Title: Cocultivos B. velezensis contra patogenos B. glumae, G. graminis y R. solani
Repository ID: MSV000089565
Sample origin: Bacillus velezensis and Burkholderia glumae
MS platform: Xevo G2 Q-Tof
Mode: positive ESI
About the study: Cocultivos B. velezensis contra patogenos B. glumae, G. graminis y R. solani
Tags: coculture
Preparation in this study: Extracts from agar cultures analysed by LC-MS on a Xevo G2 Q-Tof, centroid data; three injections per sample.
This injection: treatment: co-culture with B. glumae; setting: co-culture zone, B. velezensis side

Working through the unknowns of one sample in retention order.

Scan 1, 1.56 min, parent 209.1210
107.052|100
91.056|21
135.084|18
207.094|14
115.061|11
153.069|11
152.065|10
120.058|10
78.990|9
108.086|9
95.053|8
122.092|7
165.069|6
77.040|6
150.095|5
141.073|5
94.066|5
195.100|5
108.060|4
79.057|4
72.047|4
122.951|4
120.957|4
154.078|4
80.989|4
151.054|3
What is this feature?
No annotation.

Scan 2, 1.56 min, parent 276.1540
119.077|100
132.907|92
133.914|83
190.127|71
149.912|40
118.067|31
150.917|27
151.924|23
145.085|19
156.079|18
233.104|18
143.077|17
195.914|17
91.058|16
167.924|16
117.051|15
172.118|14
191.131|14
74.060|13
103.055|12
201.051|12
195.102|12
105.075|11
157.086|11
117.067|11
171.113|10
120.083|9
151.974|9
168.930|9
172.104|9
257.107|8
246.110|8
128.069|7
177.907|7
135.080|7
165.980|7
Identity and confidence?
Small ions: 118.067 C8H8N+, 103.055 C8H7+, 74.060 C3H8NO+.

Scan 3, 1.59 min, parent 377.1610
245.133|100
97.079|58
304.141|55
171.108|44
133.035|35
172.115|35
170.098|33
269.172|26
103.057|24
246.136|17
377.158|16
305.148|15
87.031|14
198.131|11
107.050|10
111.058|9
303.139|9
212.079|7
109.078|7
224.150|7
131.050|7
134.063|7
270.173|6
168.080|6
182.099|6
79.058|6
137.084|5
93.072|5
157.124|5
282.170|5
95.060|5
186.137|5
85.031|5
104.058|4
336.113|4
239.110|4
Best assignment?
Small ions: 170.098 C12H12N+, 157.124 C9H17O2+, 107.050 C7H7O+.

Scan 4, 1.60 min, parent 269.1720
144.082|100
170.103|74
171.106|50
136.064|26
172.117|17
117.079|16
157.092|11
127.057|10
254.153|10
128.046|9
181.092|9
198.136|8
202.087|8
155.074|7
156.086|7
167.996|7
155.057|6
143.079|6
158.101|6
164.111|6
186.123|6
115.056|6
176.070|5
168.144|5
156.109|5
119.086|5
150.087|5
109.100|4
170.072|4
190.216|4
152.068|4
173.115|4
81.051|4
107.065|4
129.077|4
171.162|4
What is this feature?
No confident match or formula.

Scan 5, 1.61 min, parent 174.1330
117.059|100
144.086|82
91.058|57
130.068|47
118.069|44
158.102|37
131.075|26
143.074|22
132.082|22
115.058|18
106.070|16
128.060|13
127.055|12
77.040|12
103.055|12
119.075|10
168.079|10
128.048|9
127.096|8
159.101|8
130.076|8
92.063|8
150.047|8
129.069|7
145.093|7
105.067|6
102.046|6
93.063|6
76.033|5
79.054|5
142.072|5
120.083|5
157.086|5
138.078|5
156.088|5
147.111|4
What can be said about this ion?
Neutral losses: C4H8 to 118.069, C3H9N to 115.058, C5H8 to 106.070.

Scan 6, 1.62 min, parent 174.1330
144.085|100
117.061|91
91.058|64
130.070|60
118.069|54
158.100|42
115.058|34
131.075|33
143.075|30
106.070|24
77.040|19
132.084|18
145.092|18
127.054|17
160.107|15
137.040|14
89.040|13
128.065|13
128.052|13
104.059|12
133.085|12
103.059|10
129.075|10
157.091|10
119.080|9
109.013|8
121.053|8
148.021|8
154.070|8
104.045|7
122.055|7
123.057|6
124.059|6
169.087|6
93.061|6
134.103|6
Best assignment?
Formula candidates: C9H20NS+ (52% of fragment height). Neutral losses: C3H6 to 132.084, C4H8 to 118.069, C3H9N to 115.058, C5H8 to 106.070.

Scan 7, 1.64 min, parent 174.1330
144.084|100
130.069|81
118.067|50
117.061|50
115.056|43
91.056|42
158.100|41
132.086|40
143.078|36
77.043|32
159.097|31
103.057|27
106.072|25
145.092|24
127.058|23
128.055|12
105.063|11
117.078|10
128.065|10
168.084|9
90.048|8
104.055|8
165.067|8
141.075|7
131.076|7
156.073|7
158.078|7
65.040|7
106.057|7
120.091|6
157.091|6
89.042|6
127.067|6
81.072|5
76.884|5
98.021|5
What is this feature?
Neutral losses: C3H6 to 132.086.

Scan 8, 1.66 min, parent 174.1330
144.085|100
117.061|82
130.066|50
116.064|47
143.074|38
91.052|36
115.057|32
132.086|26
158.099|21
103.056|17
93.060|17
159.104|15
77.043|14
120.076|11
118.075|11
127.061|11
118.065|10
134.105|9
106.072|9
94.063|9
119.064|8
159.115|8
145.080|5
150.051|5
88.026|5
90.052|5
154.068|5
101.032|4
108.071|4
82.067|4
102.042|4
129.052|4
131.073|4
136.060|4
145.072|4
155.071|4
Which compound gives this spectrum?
Neutral losses: C3H6 to 132.086.

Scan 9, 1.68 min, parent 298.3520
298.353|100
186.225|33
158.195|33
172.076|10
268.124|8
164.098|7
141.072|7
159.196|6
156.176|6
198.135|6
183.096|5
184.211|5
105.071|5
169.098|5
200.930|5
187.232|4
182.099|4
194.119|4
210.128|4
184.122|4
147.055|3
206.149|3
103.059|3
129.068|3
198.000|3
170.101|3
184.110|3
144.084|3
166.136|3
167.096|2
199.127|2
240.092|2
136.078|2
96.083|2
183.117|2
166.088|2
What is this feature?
No annotation.

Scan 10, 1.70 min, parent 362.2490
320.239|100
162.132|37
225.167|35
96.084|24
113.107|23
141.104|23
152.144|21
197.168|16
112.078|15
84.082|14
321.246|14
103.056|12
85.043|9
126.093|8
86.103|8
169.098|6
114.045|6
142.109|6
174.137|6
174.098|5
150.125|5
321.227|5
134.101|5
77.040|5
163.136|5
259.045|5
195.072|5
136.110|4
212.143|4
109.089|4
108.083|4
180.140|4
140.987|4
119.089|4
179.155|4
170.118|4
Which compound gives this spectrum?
Neutral losses: C2H2O to 320.239. Small ions: 150.125 C5H16N3O2+, 126.093 C7H12NO+.

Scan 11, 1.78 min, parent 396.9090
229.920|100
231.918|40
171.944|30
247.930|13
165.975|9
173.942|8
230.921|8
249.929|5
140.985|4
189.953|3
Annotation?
Reads as inorganic or metal-containing ion. Confidence 0.80.

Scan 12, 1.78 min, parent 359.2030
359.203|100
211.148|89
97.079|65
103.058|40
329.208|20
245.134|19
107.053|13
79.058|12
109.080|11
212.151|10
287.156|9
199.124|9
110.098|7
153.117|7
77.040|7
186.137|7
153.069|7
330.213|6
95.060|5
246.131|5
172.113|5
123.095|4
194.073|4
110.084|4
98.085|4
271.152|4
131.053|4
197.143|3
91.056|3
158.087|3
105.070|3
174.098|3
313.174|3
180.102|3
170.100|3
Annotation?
Small ions: 110.098 C7H12N+.

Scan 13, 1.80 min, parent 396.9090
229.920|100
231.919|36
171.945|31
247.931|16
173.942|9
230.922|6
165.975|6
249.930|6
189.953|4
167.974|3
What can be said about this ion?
Reads as inorganic or metal-containing ion. Confidence 0.80.

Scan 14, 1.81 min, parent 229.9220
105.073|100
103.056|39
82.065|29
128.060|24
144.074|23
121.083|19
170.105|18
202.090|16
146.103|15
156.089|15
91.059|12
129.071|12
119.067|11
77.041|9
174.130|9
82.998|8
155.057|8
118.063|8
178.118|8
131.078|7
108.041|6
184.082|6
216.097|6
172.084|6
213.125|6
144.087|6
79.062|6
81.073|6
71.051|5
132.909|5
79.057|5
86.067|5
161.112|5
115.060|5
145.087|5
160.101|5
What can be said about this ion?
No annotation.

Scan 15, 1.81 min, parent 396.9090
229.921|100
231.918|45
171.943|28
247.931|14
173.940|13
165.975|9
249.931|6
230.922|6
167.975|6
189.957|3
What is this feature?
Reads as inorganic or metal-containing ion. Confidence 0.80.

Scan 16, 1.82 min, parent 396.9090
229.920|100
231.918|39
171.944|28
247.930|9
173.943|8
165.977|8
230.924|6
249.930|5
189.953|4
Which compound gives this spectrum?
Reads as inorganic or metal-containing ion. Confidence 0.80.
